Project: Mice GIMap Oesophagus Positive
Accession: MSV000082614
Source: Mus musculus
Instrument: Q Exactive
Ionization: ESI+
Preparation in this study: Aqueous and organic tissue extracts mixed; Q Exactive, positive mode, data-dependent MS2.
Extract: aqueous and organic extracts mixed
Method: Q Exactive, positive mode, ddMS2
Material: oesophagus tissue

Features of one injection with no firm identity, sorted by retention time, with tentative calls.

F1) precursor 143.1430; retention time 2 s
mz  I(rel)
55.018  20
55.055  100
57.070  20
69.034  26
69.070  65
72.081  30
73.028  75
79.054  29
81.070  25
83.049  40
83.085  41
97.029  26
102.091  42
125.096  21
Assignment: Likely formula C9H18O ([M+H]+, ion C9H19O+).

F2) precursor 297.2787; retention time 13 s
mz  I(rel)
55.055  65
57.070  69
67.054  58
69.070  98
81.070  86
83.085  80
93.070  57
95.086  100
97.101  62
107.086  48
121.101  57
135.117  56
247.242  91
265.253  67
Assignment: Tentatively the lipid FA 18:1 methyl ester (C19H36O2, [M+H]+). Confidence 0.65.
Peak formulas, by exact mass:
- 55.055 C4H7+
- 57.070 C4H9+
- 67.054 C5H7+
- 69.070 C5H9+
- 81.070 C6H9+
- 83.085 C6H11+
- 93.070 C7H9+
- 95.086 C7H11+
- 97.101 C7H13+
- 107.086 C8H11+
- 121.101 C9H13+
- 135.117 C10H15+
- 247.242 C18H31+ (loss of CH6O2)
- 265.253 C18H33O+ (loss of CH4O)

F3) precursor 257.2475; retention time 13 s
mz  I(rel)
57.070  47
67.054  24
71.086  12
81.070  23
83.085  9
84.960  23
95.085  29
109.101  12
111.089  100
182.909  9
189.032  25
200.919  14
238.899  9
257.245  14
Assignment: Ion formula C16H33O2+; adduct and structure open.

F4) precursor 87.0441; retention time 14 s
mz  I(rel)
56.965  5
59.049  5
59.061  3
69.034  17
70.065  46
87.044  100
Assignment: Mass differences fit H2O to 69.034, CO to 59.049. Fragments with one fitting formula: 69.034 C4H5O+, 59.049 C3H7O+.

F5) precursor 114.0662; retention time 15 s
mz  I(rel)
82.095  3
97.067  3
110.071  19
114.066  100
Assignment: Ion formula C4H8N3O+; adduct and structure open. This scan alone may not settle the call.

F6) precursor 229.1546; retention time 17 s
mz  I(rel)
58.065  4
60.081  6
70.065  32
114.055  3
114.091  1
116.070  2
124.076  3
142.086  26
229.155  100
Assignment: [M]+ of C11H21N2O3; best candidate, uncertain: Tmap, CC(C(=O)N1CCCC1C(=O)[O-])[N+](C)(C)C. Likely class: Carboxylic acids and derivatives. Confidence 0.70.
Structure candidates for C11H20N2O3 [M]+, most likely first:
- Tmap, CC(C(=O)N1CCCC1C(=O)[O-])[N+](C)(C)C (70%)
- other (30%)
Peak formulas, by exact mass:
- 58.065 C3H8N+
- 60.081 C3H10N+
- 70.065 C4H8N+
- 114.055 C5H8NO2+
- 114.091 C6H12NO+
- 116.070 C5H10NO2+
- 124.076 C7H10NO+
- 142.086 C7H12NO2+ (loss of C4H9NO)
- 229.155 precursor

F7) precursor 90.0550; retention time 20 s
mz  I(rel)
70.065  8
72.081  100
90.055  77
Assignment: Ion formula C3H8NO2+; adduct and structure open.

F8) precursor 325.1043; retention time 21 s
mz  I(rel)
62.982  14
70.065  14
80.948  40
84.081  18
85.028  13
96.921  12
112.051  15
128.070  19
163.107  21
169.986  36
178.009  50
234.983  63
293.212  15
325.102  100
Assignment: Fragments with one fitting formula: 163.107 C6H15N2O3+, 128.070 C6H10NO2+, 112.051 C4H6N3O+, 85.028 C4H5O2+, 84.081 C5H10N+, 70.065 C4H8N+. Commonly read as 84.081 (lysine or pipecolate immonium), 70.065 (proline immonium), though other structures fit.

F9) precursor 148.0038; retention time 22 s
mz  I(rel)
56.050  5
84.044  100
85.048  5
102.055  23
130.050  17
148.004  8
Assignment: Ion formula C2H7NNaO3S+; adduct and structure open. This ion alone may not settle the call. Some main peaks are unassigned, so the spectrum may be mixed.

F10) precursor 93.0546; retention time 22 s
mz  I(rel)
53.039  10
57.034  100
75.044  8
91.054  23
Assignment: Likely Glycerol, OCC(O)CO (C3H8O3, [M+H]+). Likely class: Organooxygen compounds. Confidence 0.70.
Structure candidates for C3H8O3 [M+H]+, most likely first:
- Glycerol, OCC(O)CO (70%)
- other (30%)
Peak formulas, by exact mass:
- 57.034 C3H5O+ (loss of 2 H2O)
- 75.044 C3H7O2+ (loss of H2O)

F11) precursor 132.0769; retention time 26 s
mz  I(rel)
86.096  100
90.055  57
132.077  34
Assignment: Ion formula C4H10N3O2+; adduct and structure open. Some main peaks are unassigned, so the spectrum may be mixed.

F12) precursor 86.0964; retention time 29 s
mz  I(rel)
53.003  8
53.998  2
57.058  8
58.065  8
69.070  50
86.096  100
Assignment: Likely formula C5H11N ([M+H]+, ion C5H12N+). Confidence 0.78.
Structure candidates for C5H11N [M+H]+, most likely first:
- pentan-2-imine, CCCC(C)=N (11%)
- Piperidine, C1CCNCC1 (10%)
- other (79%)
Peak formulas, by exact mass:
- 58.065 C3H8N+ (loss of C2H4)
- 69.070 C5H9+ (loss of NH3)
- 86.096 precursor

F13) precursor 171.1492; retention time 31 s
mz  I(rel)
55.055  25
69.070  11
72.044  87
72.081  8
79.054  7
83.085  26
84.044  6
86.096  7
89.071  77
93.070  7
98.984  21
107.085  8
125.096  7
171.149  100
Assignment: Likely formula C9H18N2O ([M+H]+, ion C9H19N2O+). Confidence 0.89.
Structure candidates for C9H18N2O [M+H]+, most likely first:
- 3-Cyclohexyl-1,1-dimethylurea, CN(C)C(=O)NC1CCCCC1 (36%)
- other (64%)
Peak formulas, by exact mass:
- 55.055 C4H7+
- 69.070 C5H9+
- 72.044 C3H6NO+ (loss of C6H13N)
- 72.081 C4H10N+ (loss of C5H9NO)
- 79.054 C6H7+ (loss of C3H12N2O)
- 83.085 C6H11+ (loss of C3H8N2O)
- 84.044 C4H6NO+ (loss of C5H13N)
- 86.096 C5H12N+ (loss of C4H7NO)
- 89.071 C3H9N2O+ (loss of C6H10)
- 93.070 C7H9+ (loss of C2H10N2O)
- 107.085 C8H11+ (loss of CH8N2O)
- 125.096 C8H13O+ (loss of CH6N2)
- 171.149 precursor

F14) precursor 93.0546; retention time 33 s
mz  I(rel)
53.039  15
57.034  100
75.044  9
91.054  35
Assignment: Likely Glycerol, OCC(O)CO (C3H8O3, [M+H]+). Likely class: Organooxygen compounds. Confidence 0.70.
Structure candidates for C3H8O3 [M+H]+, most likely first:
- Glycerol, OCC(O)CO (70%)
- other (30%)
Peak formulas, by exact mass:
- 57.034 C3H5O+ (loss of 2 H2O)
- 75.044 C3H7O2+ (loss of H2O)

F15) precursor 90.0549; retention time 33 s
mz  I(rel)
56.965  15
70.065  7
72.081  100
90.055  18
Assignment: Ion formula C3H8NO2+; adduct and structure open. Some main peaks are unassigned, so the spectrum may be mixed.
